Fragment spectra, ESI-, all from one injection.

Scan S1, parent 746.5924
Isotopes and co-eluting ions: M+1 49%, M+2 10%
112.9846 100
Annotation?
Tentative composition C43H81NNaO7-. Another ion of the same compound would help confirm this. RT 777 s. Collision energy 25.
Assigned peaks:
112.9846 = C2H2NaO4-

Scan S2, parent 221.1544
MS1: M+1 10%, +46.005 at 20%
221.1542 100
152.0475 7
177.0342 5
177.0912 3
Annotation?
Ion formula C14H21O2-; adduct and structure open. Possibly formed in the source. RT 781 s. Collision energy 25.

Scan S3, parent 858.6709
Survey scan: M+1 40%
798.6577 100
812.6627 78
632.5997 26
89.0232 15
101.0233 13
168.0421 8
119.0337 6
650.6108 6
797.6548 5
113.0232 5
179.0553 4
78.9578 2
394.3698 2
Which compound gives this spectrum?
Tentative composition C48H92NO11-. Another ion of the same compound would help confirm this. RT 755 s. Collision energy 25.
Assigned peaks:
179.0553 = C6H11O6-
632.5997 = C41H78NO3-
812.6627 = C47H90NO9- (CH2O2 lost)

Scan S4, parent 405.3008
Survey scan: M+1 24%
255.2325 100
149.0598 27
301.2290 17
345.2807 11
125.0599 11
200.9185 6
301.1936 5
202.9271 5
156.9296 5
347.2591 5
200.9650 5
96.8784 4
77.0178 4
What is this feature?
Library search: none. Ranked ion formulas (unconfirmed): C25H41O4- 0.46. RT 814 s. Collision energy 25.

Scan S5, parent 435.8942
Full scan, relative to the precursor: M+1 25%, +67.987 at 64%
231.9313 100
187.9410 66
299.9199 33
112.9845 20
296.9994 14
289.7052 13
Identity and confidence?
Reads as inorganic or metal-containing ion. RT 814 s. Collision energy 25.

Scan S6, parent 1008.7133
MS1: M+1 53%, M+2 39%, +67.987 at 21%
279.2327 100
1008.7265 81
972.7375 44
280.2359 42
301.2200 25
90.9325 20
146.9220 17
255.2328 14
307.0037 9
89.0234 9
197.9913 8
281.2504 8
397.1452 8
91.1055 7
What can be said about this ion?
Likely the lipid Hex2Cer 42:1;O2 (C54H103NO13, [M+Cl]-). Another ion of the same compound would help confirm this. RT 781 s. Collision energy 25.
Assigned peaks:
89.0234 = C3H5O3-
255.2328 = C16H31O2-
279.2327 = C18H31O2-
972.7375 = C54H102NO13- (HCl lost)

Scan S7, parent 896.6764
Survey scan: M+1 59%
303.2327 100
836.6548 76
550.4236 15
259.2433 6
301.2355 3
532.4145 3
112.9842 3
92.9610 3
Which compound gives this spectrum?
Likely the lipid PC O-42:4 (C50H94NO7P, [M+HCOO]-). RT 764 s. Collision energy 25.
Assigned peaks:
259.2433 = C19H31-
303.2327 = C20H31O2-
550.4236 = C29H61NO6P-
836.6548 = C49H91NO7P- (C2H4O2 lost)

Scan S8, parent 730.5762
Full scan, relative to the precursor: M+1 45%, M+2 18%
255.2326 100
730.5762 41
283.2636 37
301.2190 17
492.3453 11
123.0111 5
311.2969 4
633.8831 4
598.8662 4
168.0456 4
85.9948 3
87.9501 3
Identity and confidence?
Ion C41H81NO7P-, likely [M-H]- of C41H82NO7P; structure open. RT 771 s. Collision energy 25.
Assigned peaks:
255.2326 = C16H31O2-
283.2636 = C18H35O2-
492.3453 = C25H51NO6P-
730.5762 = C41H81NO7P- precursor

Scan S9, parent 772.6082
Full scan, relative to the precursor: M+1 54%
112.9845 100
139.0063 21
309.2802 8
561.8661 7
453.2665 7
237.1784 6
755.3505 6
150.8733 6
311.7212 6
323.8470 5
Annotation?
Tentative composition C45H83NNaO7-. Another ion of the same compound would help confirm this. RT 774 s. Collision energy 25.

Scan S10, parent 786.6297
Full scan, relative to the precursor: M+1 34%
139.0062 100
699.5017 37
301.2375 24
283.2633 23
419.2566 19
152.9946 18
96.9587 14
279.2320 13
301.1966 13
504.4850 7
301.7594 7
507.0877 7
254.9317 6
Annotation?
Tentative composition C45H87NO7P-. What was isolated is the M+2 isotope of that ion. RT 800 s. Collision energy 25.

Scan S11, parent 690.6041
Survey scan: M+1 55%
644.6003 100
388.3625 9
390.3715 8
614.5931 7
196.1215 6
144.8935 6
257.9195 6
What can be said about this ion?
Tentative composition C43H80NO5-. Another ion of the same compound would help confirm this. RT 780 s. Collision energy 25.

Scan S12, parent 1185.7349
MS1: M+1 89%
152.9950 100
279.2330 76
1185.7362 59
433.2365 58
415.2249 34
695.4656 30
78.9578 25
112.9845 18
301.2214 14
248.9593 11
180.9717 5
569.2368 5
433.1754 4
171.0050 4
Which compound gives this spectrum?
Ion C63H111O16P2-, likely [M-H]- of C63H112O16P2; structure open. RT 756 s. Collision energy 25.
Possible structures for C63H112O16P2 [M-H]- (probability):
CCCCCC=CCC=CCCCCCCCC(=O)OCC(O)COP(=O)(O)OCC(O)COP(=O)(O)OCC(COC(=O)CCCCCCCC=CCC=CCCCCC)OC(=O)CCCCCCCC=CCC=CCCCCC, p=43%
1,2,2'-trilinoleoyl-,1'-monolysocardiolipin, CCCCCC=CCC=CCCCCCCCC(=O)OCC(COP(=O)(O)OCC(O)COP(=O)(O)OCC(CO)OC(=O)CCCCCCCC=CCC=CCCCCC)OC(=O)CCCCCCCC=CCC=CCCCCC, p=15%
not listed, p=42%
Assigned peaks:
152.9950 = C3H6O5P-
279.2330 = C18H31O2-
415.2249 = C21H36O6P-
433.1754 = C16H35O9P2-
433.2365 = C21H38O7P-
695.4656 = C39H68O8P-
1185.7362 = C63H111O16P2- precursor

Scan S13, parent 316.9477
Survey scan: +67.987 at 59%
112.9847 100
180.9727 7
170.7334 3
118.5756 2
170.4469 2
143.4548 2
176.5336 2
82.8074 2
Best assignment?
Probably not a sample metabolite as such: salt cluster ion, C5HO6F6Na2-. RT 806 s. Collision energy 25.

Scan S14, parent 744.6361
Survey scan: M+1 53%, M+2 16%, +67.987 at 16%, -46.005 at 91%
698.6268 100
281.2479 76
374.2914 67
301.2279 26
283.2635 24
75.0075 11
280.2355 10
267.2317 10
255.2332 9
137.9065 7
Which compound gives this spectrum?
Tentative composition C43H86NO8-. RT 757 s. Collision energy 25.
Assigned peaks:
255.2332 = C16H31O2-
281.2479 = C18H33O2-
283.2635 = C18H35O2-
374.2914 = C20H40NO5-

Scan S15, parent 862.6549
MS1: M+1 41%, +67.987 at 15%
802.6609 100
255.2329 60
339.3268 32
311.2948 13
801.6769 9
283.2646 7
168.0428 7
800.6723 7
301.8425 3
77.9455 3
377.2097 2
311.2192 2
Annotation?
Tentative composition C47H93NO10P-. RT 778 s. Collision energy 25.
Assigned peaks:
168.0428 = C4H11NO4P-
255.2329 = C16H31O2-
283.2646 = C18H35O2-
311.2948 = C20H39O2-
339.3268 = C22H43O2-

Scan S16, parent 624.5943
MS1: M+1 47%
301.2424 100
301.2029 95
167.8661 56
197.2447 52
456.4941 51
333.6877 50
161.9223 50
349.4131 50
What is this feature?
Tentative composition C39H78NO4-. A better scan would help confirm this. RT 794 s. Collision energy 25.

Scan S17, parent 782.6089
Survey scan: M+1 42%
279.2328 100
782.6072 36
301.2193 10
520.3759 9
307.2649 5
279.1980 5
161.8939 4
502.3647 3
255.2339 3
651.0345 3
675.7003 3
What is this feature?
Ion C45H85NO7P-, likely [M-H]- of C45H86NO7P; structure open. RT 786 s. Collision energy 25.
Assigned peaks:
279.2328 = C18H31O2-
307.2649 = C20H35O2-
520.3759 = C27H55NO6P-
782.6072 = C45H85NO7P- precursor

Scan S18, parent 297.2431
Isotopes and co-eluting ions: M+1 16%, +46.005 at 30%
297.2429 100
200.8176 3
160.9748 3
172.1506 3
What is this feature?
Ion formula C18H33O3-; adduct and structure open. A better scan would help confirm this. RT 813 s. Collision energy 25.

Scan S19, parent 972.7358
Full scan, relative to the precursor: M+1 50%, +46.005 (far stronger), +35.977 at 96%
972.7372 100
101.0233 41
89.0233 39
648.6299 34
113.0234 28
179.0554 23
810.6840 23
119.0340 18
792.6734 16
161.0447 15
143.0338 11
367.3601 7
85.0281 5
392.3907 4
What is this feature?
Ion formula C54H102NO13-; adduct and structure open. RT 779 s. Collision energy 25.
Assigned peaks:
113.0234 = C5H5O3-
119.0340 = C4H7O4-
161.0447 = C6H9O5-
179.0554 = C6H11O6-
648.6299 = C42H82NO3-
792.6734 = C48H90NO7- (C6H12O6 lost)
810.6840 = C48H92NO8- (C6H10O5 lost)
972.7372 = C54H102NO13- precursor

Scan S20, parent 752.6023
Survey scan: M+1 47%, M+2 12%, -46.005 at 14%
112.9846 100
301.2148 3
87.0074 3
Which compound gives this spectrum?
Tentative composition C42H83NNaO8-. Another ion of the same compound would help confirm this. RT 765 s. Collision energy 25.
Assigned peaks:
112.9846 = C2H2NaO4-

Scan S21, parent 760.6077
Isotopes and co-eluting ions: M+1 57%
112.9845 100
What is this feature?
Ion formula C44H83NNaO7-; adduct and structure open. Another ion of the same compound would help confirm this. RT 793 s. Collision energy 25.

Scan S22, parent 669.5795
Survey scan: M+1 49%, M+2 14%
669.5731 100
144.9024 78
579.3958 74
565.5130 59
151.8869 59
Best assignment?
Reads as inorganic or metal-containing ion. RT 769 s. Collision energy 25.

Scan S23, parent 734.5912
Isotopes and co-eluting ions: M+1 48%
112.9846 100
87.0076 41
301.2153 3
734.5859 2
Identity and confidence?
Tentatively the lipid Cer 40:1;O2 (C40H79NO3, [M+CF3COO]-). Another ion of the same compound would help confirm this. RT 798 s. Collision energy 25.
Assigned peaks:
112.9846 = C2F3O2-
734.5859 = C42H79F3NO5- precursor

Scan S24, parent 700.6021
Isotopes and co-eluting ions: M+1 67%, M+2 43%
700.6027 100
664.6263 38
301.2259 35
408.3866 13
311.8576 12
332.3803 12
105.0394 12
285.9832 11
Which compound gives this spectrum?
Tentatively the lipid Cer 42:1;O3 (C42H83NO4, [M+Cl]-). Another ion of the same compound would help confirm this. RT 765 s. Collision energy 25.
Assigned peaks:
664.6263 = C42H82NO4- (HCl lost)
700.6027 = C42H83ClNO4- precursor

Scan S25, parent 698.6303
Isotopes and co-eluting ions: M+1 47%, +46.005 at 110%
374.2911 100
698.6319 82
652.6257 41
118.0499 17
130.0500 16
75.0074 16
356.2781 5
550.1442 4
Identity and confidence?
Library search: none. Ranked ion formulas (unconfirmed): C42H84NO6- 0.90. Under C42H84NO6-: peaks explained: 652.6257 C41H82NO4-, 374.2911 C20H40NO5-, 130.0500 C5H8NO3-, 118.0499 C4H8NO3-. RT 757 s. Collision energy 25.

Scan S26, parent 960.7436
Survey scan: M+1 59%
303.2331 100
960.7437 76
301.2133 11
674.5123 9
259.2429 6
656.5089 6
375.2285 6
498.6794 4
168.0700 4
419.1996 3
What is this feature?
Tentatively CCCCCC=CCC=CCC=CCC=CCCCC(=O)OC(COC=CCCCCCCCCCCCCCCCCCC)COP(=O)(O)OCCNC(=O)CCCCCCCCCCC or a related isomer (C57H104NO8P, [M-H]-). RT 818 s. Collision energy 25.
Possible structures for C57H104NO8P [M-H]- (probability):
CCCCCC=CCC=CCC=CCC=CCCCC(=O)OC(COC=CCCCCCCCCCCCCCC)COP(=O)(O)OCCNC(=O)CCCCCCCCCCCCCCC, p=30%
CCC=CCC=CCC=CCC=CCCCCCCC(=O)OC(COC=CCCCCCCCCCCCCCCCC)COP(=O)(O)OCCNC(=O)CCCCCCCCCCCCC, p=10%
CCCCCC=CCC=CCC=CCC=CCCCC(=O)OC(COC=CCCCCCCCCCCCC)COP(=O)(O)OCCNC(=O)CCCCCCCCCCCCCCCCC, p=8%
CCCCCC=CCC=CCC=CCC=CCCCC(=O)OC(COC=CCCCCCCCCCCCCCCCCCC)COP(=O)(O)OCCNC(=O)CCCCCCCCCCC, p=4%
CCCCCC=CCC=CCC=CCC=CCCCC(=O)OC(COC=CCCCCCCCCCCCCCCCCCCCC)COP(=O)(O)OCCNC(=O)CCCCCCCCC, p=3%
not listed, p=45%
Assigned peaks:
259.2429 = C19H31-
303.2331 = C20H31O2-
674.5123 = C37H73NO7P-
960.7437 = C57H103NO8P- precursor

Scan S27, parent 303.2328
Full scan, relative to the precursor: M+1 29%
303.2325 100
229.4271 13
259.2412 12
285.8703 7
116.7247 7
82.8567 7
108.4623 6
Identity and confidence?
Tentative composition C20H31O2-. A better scan would help confirm this. RT 813 s. Collision energy 25.

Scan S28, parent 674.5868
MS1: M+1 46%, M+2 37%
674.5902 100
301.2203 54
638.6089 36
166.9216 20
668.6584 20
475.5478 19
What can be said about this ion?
Reads as inorganic or metal-containing ion. RT 765 s. Collision energy 25.

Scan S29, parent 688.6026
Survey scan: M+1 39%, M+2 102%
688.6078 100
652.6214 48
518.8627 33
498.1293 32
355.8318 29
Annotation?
Reads as inorganic or metal-containing ion. RT 799 s. Collision energy 25.

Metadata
Species: Mus musculus
MS platform: Thermo Q Exactive Plus Orbitrap
Preparation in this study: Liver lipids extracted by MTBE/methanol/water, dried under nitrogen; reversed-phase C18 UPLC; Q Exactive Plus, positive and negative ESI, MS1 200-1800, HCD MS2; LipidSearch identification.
Time: 3 h NAC
Method: negative mode, reversed phase C18
Treatment: 24 h fasting then N-acetylcysteine
Genotype: wild type
Material: liver
Project: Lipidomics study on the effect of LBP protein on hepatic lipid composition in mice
